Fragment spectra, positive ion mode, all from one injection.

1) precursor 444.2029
(175.039, 6) "C10H7O3+"
(177.055, 4) "C10H9O3+"
(203.070, 21) "C12H11O3+"
(250.107, 100) "C13H16NO4+ (C11H14O3 lost)"
(444.202, 21) "precursor"
Assignment: Ion formula probably C24H30NO7+. A better scan would help confirm this. (p = 0.87). It comes off at 5.5 min.

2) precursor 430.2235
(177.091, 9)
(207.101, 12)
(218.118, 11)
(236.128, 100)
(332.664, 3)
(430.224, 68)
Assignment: Tentative formulas, best first: C24H32NO6+, score 0.35. It comes off at 5.5 min.

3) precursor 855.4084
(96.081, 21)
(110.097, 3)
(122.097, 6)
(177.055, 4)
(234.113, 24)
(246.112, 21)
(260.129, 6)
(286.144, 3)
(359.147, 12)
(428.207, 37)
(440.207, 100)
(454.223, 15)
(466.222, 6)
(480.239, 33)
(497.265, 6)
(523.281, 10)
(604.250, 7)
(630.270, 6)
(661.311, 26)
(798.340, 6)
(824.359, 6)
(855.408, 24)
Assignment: Small ions: 122.097 C8H12N+, 96.081 C6H10N+. It comes off at 5.5 min.

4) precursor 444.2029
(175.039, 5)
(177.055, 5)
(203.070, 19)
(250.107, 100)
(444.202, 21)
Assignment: Tentative formulas, best first: C24H30NO7+, score 0.34. It comes off at 5.5 min.

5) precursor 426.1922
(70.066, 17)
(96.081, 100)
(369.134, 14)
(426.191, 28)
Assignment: Small ions: 96.081 C6H10N+. Tentative formulas, best first: C24H28NO6+, score 0.29. It comes off at 5.5 min.

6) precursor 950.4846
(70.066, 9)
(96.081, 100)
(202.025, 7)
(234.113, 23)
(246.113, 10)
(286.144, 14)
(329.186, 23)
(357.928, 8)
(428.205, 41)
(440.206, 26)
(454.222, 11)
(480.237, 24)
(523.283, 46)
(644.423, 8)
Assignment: Small ions: 96.081 C6H10N+, 70.066 C4H8N+. It comes off at 5.5 min.

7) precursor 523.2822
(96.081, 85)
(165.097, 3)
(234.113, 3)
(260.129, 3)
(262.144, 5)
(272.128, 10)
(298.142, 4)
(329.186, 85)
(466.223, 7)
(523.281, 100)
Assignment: Ion formula probably C30H44KO5+. This ion alone may not settle the call. It comes off at 5.6 min.

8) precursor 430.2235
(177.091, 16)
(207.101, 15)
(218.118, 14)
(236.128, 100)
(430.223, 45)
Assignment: Tentative formulas, best first: C24H32NO6+, score 0.38. It comes off at 5.4 min.

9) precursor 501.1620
(57.034, 5) "C3H5O+"
(73.029, 16) "C3H5O2+"
(115.039, 3)
(175.039, 9) "C10H7O3+"
(207.065, 100) "C11H11O4+"
(225.076, 3)
(369.118, 16) "C17H21O9+ (C5H8O4 lost)"
Assignment: Ion formula probably C22H29O13+. (p = 0.70). It comes off at 5.5 min.
Candidates for C22H30O14 [M+H-H2O]+, with the chance of each: COc1cc(C=CC(=O)O)cc(OC)c1OC1OC(CO)C(O)C(O)C1OC1OCC(O)(CO)C1O (in silico) 8%; COc1cc(C=CC(=O)O)cc(OC)c1OC1OC(COC2OCC(O)(CO)C2O)C(O)C(O)C1O (in silico) 6%; other 86%

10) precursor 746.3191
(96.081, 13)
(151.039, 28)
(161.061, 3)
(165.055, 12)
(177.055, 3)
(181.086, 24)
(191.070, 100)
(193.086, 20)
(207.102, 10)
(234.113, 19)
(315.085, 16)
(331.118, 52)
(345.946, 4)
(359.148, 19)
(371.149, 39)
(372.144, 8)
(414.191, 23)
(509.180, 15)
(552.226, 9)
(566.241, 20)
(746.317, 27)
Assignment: Small ions: 151.039 C8H7O3+, 96.081 C6H10N+. It comes off at 5.4 min.

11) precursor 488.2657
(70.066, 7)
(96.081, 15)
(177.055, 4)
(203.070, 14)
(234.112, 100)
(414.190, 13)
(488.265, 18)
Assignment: Small ions: 96.081 C6H10N+, 70.066 C4H8N+. Tentative formulas, best first: C27H38NO7+, score 0.27. It comes off at 5.4 min.

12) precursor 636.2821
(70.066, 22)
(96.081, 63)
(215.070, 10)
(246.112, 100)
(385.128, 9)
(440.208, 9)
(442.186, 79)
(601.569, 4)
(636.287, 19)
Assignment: Small ions: 96.081 C6H10N+. Tentative formulas, best first: C35H42NO10+, score 0.11. It comes off at 5.6 min.

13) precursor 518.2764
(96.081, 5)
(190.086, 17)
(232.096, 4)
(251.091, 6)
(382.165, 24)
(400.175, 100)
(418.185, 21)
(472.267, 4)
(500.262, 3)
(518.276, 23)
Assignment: Small ions: 96.081 C6H10N+. Tentative formulas, best first: C28H40NO8+, score 0.11. It comes off at 5.5 min.

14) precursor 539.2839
(70.066, 4)
(96.081, 19)
(167.071, 3)
(377.230, 100) "C20H34NaO5+ (C6H10O5 lost)"
(377.278, 5)
(539.281, 74) "precursor"
Assignment: Ion formula probably C26H44NaO10+. A better scan would help confirm this. (p = 0.78). It comes off at 5.5 min.

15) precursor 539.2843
(70.066, 4)
(96.081, 14)
(377.230, 100) "C20H34NaO5+ (C6H10O5 lost)"
(539.282, 65) "precursor"
Assignment: Ion formula probably C26H44NaO10+. A better scan would help confirm this. (p = 0.78). It comes off at 5.5 min.

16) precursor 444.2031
(175.039, 5) "C10H7O3+"
(177.055, 4) "C10H9O3+"
(203.070, 20) "C12H11O3+"
(250.107, 100) "C13H16NO4+ (C11H14O3 lost)"
(444.202, 18) "precursor"
Assignment: Ion formula probably C24H30NO7+. A better scan would help confirm this. (p = 0.85). It comes off at 5.5 min.

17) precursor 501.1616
(57.034, 5) "C3H5O+"
(73.029, 18) "C3H5O2+"
(115.039, 3)
(175.039, 9) "C10H7O3+"
(207.065, 100) "C11H11O4+"
(369.118, 16) "C17H21O9+ (C5H8O4 lost)"
Assignment: Ion formula probably C22H29O13+. (p = 0.70). It comes off at 5.5 min.
Candidates for C22H30O14 [M+H-H2O]+, with the chance of each: COc1cc(C=CC(=O)O)cc(OC)c1OC1OC(CO)C(O)C(O)C1OC1OCC(O)(CO)C1O (in silico) 8%; COc1cc(C=CC(=O)O)cc(OC)c1OC1OC(COC2OCC(O)(CO)C2O)C(O)C(O)C1O (in silico) 6%; other 86%

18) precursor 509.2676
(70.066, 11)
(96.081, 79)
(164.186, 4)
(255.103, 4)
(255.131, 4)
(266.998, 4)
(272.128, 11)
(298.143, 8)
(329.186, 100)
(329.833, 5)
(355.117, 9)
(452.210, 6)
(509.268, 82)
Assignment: Small ions: 96.081 C6H10N+. Tentative formulas, best first: C26H41N2O6S+, score 0.14. It comes off at 5.5 min.

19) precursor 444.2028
(175.039, 6) "C10H7O3+"
(177.055, 5) "C10H9O3+"
(203.070, 22) "C12H11O3+"
(250.107, 100) "C13H16NO4+ (C11H14O3 lost)"
(444.202, 19) "precursor"
Assignment: Ion formula probably C24H30NO7+. A better scan would help confirm this. (p = 0.87). It comes off at 5.5 min.

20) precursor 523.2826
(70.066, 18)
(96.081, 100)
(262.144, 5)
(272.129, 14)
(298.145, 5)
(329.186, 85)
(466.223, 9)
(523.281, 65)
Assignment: Small ions: 96.081 C6H10N+, 70.066 C4H8N+. Often a marker: 70.066 (proline immonium); isomers are possible. It comes off at 5.6 min.

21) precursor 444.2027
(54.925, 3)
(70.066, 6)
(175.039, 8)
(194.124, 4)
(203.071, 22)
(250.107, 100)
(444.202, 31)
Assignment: Small ions: 70.066 C4H8N+. Tentative formulas, best first: C24H30NO7+, score 0.36. It comes off at 5.5 min.

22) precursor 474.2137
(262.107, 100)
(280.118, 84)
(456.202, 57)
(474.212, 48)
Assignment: Tentative formulas, best first: C25H32NO8+, score 0.78. Under C25H32NO8+: main product ions: 456.202 C25H30NO7+, 280.118 C14H18NO5+, 262.107 C14H16NO4+. It comes off at 5.6 min.

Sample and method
Organism: Areca catechu
Instrument: Orbitrap Fusion
Study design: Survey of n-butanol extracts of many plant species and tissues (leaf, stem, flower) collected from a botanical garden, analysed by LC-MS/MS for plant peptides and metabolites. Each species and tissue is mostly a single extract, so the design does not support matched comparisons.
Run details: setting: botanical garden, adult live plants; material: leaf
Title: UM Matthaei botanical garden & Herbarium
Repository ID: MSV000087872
